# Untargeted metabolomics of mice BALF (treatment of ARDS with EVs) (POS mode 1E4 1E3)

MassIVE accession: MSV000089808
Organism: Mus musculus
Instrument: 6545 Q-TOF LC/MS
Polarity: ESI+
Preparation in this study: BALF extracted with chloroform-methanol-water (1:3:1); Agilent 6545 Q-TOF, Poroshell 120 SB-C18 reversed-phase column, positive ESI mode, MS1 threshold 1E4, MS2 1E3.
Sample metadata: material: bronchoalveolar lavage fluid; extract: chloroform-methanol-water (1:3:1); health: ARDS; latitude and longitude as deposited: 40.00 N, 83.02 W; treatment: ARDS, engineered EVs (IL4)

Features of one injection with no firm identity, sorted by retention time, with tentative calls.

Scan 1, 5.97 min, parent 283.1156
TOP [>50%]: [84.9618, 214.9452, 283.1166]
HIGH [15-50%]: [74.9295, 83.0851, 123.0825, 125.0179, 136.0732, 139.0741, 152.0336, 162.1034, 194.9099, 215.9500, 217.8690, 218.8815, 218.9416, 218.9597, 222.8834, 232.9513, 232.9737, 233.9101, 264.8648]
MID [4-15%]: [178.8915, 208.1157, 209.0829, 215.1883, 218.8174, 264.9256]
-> Formula: undetermined. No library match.

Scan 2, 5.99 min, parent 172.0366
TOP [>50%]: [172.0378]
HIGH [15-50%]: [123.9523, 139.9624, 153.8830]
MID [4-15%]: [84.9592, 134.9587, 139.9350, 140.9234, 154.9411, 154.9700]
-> Likely inorganic or metal-containing ion.

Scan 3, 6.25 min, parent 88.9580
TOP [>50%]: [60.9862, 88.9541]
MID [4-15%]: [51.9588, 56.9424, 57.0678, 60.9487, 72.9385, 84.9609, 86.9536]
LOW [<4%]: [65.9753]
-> Likely inorganic or metal-containing ion.
